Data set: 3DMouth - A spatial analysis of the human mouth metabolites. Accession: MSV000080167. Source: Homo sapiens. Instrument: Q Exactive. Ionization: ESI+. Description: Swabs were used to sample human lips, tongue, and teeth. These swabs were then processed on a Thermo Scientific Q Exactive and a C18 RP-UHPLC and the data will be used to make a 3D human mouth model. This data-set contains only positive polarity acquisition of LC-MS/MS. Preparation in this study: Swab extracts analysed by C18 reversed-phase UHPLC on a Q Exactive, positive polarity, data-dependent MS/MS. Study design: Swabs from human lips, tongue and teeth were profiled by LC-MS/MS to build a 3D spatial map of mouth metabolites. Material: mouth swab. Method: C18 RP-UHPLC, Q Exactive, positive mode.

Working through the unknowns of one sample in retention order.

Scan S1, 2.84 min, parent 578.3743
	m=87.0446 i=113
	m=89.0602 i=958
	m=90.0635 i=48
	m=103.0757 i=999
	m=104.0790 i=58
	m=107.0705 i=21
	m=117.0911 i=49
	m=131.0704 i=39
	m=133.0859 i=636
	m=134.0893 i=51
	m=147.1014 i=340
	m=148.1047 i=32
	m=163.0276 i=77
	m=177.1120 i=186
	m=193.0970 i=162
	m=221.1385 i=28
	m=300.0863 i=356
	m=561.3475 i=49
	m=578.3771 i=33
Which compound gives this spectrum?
Assigned ions: 177.1120 C8H17O4+, 147.1014 C7H15O3+, 133.0859 C6H13O3+, 103.0757 C5H11O2+, 89.0602 C4H9O2+, 87.0446 C4H7O2+. Tentatively COCCOCCOCCOCCOCCOCCOCCOCCOCCOCCOCCOCCO (C25H52O13, [M+NH4]+). Confidence 0.70.
Ranked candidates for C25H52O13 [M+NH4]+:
  COCCOCCOCCOCCOCCOCCOCCOCCOCCOCCOCCOCCO, p=0.70
  none of these, p=0.30

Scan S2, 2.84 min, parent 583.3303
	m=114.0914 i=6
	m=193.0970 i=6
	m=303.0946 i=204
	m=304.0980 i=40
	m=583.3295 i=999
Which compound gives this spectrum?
Tentatively COCCOCCOCCOCCOCCOCCOCCOCCOCCOCCOCCOCCO (C25H52O13, [M+Na]+). This ion alone may not settle the call. Confidence 0.65.

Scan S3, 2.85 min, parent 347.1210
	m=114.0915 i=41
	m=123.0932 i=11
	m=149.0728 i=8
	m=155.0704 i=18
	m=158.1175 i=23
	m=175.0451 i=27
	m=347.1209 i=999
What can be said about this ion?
By mass alone: 123.0932 C7H11N2+. Candidate ion formulas, none certain: C12H19N4O8+, score 0.09. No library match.

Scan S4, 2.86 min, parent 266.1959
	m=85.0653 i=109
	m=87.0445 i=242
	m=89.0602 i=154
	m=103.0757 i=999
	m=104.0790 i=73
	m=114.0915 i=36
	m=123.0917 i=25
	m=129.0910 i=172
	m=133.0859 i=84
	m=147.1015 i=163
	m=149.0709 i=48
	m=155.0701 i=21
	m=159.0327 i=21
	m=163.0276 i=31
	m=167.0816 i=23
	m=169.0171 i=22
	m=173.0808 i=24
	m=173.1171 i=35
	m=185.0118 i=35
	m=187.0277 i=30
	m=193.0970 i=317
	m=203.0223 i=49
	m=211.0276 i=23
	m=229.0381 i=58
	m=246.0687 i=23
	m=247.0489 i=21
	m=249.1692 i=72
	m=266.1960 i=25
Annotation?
Assigned ions: 147.1015 C7H15O3+, 129.0910 C7H13O2+, 103.0757 C5H11O2+, 89.0602 C4H9O2+, 87.0445 C4H7O2+, 85.0653 C5H9O+. Best ion formula, uncertain: C12H28NO5+. Confidence 0.55.
Ranked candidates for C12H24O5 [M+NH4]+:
  3-[2-[2-[2-(2-methoxyethoxy)ethoxy]ethoxy]ethoxy]prop-1-ene, C=CCOCCOCCOCCOCCOC, p=0.28
  none of these, p=0.72

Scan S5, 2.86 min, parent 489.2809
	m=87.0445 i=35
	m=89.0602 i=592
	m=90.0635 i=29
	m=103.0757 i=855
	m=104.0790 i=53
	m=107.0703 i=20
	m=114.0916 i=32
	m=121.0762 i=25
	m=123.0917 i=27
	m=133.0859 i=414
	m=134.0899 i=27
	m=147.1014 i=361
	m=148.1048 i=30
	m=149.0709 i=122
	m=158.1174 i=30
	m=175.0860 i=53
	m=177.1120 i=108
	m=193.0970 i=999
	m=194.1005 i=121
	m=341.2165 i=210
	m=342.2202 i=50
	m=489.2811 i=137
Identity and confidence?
Fragments: 341.2165 C15H33O8+, 193.0970 C10H13N2O2+, 147.1014 C7H15O3+, 133.0859 C6H13O3+, 103.0757 C5H11O2+, 89.0602 C4H9O2+. Ion C23H41N2O9+, likely [M+H]+ of C23H40N2O9; structure open. Confidence 0.83.

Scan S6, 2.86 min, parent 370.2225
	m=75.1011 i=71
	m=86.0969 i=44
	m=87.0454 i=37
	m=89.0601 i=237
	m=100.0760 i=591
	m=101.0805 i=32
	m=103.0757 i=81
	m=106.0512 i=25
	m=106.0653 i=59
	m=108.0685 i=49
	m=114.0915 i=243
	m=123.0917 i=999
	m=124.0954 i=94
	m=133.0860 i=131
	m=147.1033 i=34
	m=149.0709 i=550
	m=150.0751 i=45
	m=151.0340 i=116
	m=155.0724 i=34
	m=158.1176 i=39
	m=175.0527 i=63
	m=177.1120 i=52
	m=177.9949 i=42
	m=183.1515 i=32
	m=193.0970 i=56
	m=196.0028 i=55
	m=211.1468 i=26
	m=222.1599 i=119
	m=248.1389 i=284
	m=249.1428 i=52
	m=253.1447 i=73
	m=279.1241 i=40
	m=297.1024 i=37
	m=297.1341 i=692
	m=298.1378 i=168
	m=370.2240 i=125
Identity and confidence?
Assigned ions: 297.1341 C16H17N4O2+, 248.1389 C13H18N3O2+, 149.0709 C8H9N2O+, 123.0917 C7H11N2+, 114.0915 C6H12NO+, 100.0760 C5H10NO+. Ion C20H28N5O2+, likely [M+H]+ of C20H27N5O2; structure open. Confidence 0.88.

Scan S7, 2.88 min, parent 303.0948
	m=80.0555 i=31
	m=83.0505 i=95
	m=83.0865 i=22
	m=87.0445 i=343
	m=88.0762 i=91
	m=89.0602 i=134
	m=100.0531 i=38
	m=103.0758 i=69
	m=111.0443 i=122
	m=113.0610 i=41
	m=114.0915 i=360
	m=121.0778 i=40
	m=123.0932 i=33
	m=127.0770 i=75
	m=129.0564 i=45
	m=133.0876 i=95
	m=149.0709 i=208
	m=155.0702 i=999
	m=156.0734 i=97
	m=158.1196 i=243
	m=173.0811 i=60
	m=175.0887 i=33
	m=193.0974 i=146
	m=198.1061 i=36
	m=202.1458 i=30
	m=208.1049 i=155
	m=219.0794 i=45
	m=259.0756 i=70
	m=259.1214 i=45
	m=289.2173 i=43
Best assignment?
By mass alone: 127.0770 C7H11O2+, 89.0602 C4H9O2+, 88.0762 C4H10NO+, 87.0445 C4H7O2+. No confident formula. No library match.

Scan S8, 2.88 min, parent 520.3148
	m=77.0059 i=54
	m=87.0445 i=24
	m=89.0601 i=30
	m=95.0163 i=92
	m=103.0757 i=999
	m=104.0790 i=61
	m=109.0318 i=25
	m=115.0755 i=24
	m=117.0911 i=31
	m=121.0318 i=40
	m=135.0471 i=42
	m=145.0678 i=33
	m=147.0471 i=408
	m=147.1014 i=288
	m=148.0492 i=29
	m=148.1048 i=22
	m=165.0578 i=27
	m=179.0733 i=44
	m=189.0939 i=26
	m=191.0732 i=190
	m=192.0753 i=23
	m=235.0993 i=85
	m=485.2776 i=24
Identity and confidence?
Assigned ions: 147.0471 C6H11O2S+, 103.0757 C5H11O2+. Best ion formula, uncertain: C22H50NO10S+. Confidence 0.85.

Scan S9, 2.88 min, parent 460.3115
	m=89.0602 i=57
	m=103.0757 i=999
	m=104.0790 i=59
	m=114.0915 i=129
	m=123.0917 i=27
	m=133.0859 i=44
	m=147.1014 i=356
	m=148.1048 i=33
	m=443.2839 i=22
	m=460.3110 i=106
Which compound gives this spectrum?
Main product ions: 147.1014 C7H15O3+, 133.0859 C6H13O3+, 103.0757 C5H11O2+, 89.0602 C4H9O2+. Tentatively COCCOCCOCCOCCOCCOCCOCCOCCOCCOC (C20H42O10, [M+NH4]+). Confidence 0.64.
Ranked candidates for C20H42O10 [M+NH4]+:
  COCCOCCOCCOCCOCCOCCOCCOCCOCCOC, p=0.64
  none of these, p=0.36

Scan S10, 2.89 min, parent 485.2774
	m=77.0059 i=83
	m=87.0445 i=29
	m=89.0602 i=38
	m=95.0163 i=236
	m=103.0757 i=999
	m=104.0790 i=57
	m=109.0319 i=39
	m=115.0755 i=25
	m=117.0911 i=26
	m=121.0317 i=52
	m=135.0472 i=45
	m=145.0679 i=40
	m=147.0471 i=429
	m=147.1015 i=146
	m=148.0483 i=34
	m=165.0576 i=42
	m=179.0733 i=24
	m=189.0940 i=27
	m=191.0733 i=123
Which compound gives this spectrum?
Candidate ion formulas, none certain: C22H45O9S+, score 0.33. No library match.

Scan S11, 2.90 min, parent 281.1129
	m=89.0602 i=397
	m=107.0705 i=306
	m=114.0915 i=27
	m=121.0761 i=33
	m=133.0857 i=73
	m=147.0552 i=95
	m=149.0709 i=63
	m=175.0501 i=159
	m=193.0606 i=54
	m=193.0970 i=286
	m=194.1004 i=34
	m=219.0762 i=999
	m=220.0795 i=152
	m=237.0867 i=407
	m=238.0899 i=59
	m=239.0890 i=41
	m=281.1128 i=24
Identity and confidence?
By mass alone: 107.0705 C4H11O3+, 89.0602 C4H9O2+. Possible markers: 89.0602 (polyethylene glycol unit). Candidate ion formulas, none certain: C13H17N2O5+, score 0.44. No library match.

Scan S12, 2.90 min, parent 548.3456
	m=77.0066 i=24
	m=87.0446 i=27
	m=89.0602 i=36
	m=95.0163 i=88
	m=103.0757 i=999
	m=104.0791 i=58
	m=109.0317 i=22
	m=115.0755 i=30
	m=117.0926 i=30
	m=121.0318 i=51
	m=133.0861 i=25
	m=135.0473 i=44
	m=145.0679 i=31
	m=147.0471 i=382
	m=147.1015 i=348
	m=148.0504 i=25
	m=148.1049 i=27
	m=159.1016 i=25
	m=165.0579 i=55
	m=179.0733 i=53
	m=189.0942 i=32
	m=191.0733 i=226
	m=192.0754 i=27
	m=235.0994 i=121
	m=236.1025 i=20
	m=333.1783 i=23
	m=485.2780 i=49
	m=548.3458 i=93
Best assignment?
Peaks explained: 191.0733 C8H15O3S+, 165.0579 C6H13O3S+, 147.1015 C7H15O3+, 147.0471 C6H11O2S+, 103.0757 C5H11O2+, 95.0163 C2H7O2S+. Best ion formula, uncertain: C24H54NO10S+. Confidence 0.80.

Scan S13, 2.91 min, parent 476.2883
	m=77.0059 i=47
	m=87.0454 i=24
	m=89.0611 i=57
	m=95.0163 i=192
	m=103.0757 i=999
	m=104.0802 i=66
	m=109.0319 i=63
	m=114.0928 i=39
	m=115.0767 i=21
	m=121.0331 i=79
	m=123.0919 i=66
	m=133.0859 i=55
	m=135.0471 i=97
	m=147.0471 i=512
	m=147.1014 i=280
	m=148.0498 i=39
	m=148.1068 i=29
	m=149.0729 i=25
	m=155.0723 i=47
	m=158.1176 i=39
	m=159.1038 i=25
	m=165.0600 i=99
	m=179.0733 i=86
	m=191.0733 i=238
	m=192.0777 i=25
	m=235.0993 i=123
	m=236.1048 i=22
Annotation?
Fragments: 147.1014 C7H15O3+, 147.0471 C6H11O2S+, 103.0757 C5H11O2+. Best ion formula, uncertain: C20H46NO9S+. Confidence 0.69.

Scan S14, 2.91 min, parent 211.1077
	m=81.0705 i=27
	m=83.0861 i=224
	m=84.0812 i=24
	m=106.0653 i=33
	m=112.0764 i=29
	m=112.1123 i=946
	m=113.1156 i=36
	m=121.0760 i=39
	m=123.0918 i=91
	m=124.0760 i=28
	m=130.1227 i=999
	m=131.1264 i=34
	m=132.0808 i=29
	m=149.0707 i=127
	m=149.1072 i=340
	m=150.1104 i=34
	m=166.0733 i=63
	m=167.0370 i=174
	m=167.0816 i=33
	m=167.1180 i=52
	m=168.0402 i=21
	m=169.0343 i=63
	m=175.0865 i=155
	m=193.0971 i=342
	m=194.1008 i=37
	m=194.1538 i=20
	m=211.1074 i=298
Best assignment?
Precursor loses H2O to 193.0971, 2 H2O to 175.0865. Fragments: 193.0971 C10H13N2O2+, 112.1123 C7H14N+. Ion C10H15N2O3+, likely [M+H]+ of C10H14N2O3; structure open. Confidence 0.97.

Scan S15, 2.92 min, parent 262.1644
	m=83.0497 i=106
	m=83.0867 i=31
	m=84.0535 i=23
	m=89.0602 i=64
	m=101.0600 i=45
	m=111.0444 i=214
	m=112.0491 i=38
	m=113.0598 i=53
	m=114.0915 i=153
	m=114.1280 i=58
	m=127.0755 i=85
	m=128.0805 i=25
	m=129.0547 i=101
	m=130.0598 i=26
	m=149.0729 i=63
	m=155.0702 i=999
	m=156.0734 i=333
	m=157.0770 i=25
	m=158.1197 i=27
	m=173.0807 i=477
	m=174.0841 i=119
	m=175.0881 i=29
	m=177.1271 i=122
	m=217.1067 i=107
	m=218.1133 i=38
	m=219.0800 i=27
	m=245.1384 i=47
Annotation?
Precursor loses C2H7N to 217.1067. Best ion formula, uncertain: C12H24NO5+. A better scan would help confirm this.

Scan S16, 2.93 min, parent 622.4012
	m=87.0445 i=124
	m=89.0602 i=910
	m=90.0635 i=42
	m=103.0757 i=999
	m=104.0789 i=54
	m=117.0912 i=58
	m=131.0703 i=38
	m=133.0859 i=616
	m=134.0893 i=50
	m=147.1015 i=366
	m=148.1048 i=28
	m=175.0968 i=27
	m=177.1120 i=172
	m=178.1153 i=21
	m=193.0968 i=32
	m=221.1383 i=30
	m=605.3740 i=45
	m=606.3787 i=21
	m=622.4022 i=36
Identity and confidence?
Fragments: 177.1120 C8H17O4+, 147.1015 C7H15O3+, 133.0859 C6H13O3+, 103.0757 C5H11O2+, 89.0602 C4H9O2+, 87.0445 C4H7O2+. Tentatively COCCOCCOCCOCCOCCOCCOCCOCCOCCOCCOCCOCCOCCO (C27H56O14, [M+NH4]+). Confidence 0.65.
Ranked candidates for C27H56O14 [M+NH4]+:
  COCCOCCOCCOCCOCCOCCOCCOCCOCCOCCOCCOCCOCCO, p=0.65
  none of these, p=0.35
